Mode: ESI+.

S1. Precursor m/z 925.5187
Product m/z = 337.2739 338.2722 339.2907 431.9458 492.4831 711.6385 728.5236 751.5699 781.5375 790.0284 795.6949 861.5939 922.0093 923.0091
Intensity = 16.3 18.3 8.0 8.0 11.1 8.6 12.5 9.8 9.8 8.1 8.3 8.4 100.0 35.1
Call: Tentative composition C45H83O15P2+. Some main peaks are unassigned, so the spectrum may be mixed. Retention time: 7.9 min.

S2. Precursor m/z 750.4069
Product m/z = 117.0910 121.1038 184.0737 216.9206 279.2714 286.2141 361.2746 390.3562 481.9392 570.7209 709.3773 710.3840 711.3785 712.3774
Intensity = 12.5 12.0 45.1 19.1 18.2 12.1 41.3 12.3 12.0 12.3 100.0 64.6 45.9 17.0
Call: Ranked ion formulas (unconfirmed): C39H60NO13+ 0.10. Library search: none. Retention time: 11.6 min.

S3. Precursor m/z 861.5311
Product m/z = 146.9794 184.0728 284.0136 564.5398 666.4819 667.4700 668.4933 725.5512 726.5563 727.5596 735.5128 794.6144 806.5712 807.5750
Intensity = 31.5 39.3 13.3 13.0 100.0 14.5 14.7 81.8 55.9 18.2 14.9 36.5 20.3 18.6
ion = [C4N2NaO3+] - [C5H12NNaO9P+] - - - - - - - - - - -
Call: Tentative composition C45H79N2NaO10P+. This ion alone may not settle the call. Retention time: 9.5 min.

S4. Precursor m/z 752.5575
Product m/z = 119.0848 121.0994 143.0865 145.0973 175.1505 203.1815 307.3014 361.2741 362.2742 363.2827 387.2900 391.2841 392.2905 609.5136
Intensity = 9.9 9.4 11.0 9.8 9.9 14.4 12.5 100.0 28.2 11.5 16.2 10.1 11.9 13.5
ion = [C9H11+] - [C11H11+] - - - [C21H39O+] [C23H37O3+] - - [C25H39O3+] [C24H39O4+] [C20H43NO4P+] -
Call: A weak lead: PE O-38:5, C43H78NO7P, [M+H]+. Retention time: 10.6 min.

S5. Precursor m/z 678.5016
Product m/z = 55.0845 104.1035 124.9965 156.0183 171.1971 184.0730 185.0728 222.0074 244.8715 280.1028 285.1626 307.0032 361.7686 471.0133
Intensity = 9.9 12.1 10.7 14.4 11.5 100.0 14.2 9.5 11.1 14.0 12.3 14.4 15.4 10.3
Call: Tentative composition C36H73NO8P+. A better scan would help confirm this. Retention time: 8.0 min.

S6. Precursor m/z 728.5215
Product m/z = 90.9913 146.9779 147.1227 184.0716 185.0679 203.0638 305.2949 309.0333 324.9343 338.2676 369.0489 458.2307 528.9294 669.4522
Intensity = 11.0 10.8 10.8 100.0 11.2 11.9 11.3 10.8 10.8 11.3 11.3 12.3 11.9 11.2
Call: Tentative composition C40H75NO8P+. A better scan would help confirm this. Retention time: 6.9 min.

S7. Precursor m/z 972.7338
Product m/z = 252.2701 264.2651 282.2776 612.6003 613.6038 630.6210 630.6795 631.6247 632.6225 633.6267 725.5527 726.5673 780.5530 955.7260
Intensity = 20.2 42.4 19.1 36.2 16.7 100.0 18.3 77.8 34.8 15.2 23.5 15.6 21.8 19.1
ion = [C17H34N+] - [C18H36NO+] - - [C42H80NO2+] - - - - [C42H77O9+] [C38H80NO11+] - [C54H101NO12+•]
Call: Probably Hex2Cer 42:2;O2, C54H101NO13, as [M+H]+. Retention time: 9.2 min.

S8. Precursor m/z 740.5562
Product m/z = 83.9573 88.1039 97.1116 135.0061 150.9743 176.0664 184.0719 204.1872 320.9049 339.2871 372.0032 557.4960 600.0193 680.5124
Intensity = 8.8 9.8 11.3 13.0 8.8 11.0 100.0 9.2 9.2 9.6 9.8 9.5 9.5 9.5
ion = - - - - - - - - - [C21H39O3+] - - - -
Call: Tentative composition C42H79NO7P+. Class: Glycerophospholipids. Retention time: 7.9 min.

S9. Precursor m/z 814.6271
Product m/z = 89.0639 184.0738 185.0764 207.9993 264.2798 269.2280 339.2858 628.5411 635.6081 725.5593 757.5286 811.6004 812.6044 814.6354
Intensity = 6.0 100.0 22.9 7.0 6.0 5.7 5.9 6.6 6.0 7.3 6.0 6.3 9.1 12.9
ion = - - - [C5H7NO6P+] - [C20H29+] - [C37H75NO4P+] [C45H79O+] [C46H78O4P+ loss of H11NO4] - - - [C46H89NO8P+ precursor]
Call: Likely formula C46H88NO8P ([M+H]+, ion C46H89NO8P+). Retention time: 9.8 min.

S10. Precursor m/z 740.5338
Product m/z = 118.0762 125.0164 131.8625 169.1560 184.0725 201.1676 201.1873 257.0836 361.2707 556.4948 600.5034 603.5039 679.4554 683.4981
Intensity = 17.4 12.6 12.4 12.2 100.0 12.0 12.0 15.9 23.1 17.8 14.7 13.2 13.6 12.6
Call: No confident formula. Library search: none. Retention time: 8.3 min.

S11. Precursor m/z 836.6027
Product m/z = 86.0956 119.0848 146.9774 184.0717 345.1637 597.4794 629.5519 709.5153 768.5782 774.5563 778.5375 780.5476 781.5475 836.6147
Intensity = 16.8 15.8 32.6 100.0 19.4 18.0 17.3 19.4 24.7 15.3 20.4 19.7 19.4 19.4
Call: Fragments with one fitting formula: 119.0848 C9H11+, 86.0956 C5H12N+. No confident formula. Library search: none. Retention time: 9.2 min.

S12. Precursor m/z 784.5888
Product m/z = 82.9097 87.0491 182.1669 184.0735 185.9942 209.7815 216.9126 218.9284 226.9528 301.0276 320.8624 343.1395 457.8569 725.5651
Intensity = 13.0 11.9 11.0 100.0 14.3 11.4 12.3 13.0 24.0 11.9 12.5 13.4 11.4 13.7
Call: Tentative composition C44H83NO8P+. A better scan would help confirm this. Retention time: 13.1 min.

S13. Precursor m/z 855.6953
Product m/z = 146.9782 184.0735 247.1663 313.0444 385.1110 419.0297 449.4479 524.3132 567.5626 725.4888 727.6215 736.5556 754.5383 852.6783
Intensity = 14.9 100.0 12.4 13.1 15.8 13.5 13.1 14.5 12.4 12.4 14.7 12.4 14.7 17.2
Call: Tentative composition C49H96N2O7P+. Retention time: 7.7 min.

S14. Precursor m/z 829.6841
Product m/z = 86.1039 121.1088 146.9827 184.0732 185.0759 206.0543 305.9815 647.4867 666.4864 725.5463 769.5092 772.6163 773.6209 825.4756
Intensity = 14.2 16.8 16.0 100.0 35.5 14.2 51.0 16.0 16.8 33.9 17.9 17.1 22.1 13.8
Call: Tentative composition C48H95NO7P+. The selected precursor is its M+1 isotope peak. Retention time: 9.5 min.

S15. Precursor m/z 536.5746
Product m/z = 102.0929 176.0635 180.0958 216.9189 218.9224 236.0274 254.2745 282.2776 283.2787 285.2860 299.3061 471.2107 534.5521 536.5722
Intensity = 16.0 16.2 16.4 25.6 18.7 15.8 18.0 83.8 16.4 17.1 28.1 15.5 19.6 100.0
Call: Tentative composition C36H74NO+. Some main peaks are unassigned, so the spectrum may be mixed. Retention time: 12.8 min.

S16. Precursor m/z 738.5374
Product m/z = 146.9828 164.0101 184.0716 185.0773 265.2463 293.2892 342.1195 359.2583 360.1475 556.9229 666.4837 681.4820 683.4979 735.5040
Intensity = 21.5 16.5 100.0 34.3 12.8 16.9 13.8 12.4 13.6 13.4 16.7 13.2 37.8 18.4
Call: Tentative composition C42H77NO7P+. A better scan would help confirm this. Retention time: 9.1 min.

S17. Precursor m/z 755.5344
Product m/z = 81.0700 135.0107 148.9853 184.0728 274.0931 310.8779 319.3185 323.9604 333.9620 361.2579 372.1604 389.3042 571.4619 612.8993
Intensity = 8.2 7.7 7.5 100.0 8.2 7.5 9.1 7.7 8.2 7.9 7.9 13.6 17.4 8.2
ion = [C6H9+] - - - - - - - - - - [C25H41O3+] - -
Call: Tentative composition C41H76N2O8P+. Retention time: 7.1 min.

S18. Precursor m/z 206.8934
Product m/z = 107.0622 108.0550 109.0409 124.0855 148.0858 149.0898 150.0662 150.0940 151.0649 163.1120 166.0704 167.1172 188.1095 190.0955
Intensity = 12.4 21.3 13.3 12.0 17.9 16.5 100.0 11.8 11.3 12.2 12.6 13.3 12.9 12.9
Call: No confident formula. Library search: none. Retention time: 12.1 min.

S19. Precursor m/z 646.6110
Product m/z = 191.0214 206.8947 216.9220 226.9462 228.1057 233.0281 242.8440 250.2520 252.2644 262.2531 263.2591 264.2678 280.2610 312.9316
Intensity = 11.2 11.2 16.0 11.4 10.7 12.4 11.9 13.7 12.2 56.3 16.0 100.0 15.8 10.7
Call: The ion is C42H80NO3+. Retention time: 12.1 min.

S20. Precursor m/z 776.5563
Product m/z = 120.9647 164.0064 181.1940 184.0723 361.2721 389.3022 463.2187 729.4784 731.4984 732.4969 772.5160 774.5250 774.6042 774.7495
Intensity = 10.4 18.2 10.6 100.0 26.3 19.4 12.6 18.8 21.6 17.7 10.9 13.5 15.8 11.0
ion = - - [C13H25+] - [C23H37O3+] [C25H41O3+] - - [C43H72O7P+ loss of C2H7N] [C42H71NO7P+ loss of C3H8] - - - -
Call: Tentative composition C45H79NO7P+. Class: Glycerophospholipids. Retention time: 10.5 min.

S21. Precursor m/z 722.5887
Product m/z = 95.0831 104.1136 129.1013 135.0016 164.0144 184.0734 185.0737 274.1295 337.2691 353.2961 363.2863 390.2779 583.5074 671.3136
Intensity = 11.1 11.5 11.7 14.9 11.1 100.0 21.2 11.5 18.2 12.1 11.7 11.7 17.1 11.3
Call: No confident formula. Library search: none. Retention time: 7.8 min.

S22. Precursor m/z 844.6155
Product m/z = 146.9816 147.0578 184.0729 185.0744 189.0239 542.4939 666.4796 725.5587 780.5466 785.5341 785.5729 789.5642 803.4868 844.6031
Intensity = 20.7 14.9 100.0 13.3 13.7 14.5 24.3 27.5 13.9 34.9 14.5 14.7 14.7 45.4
ion = [C2H5NaO4P+] - - - - - [C36H70NNaO6P+] - - - [C45H81NNaO6P+•] [C44H81NNaO7P+•] - -
Call: Tentative composition C48H88NNaO7P+. Class: Glycerophospholipids. This ion alone may not settle the call. Retention time: 9.7 min.

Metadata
MS platform: maXis
Method: C18 reversed-phase, positive ESI, maXis qTOF
Run type: blank
Dataset: Cross Sectional CF Sputum Samples
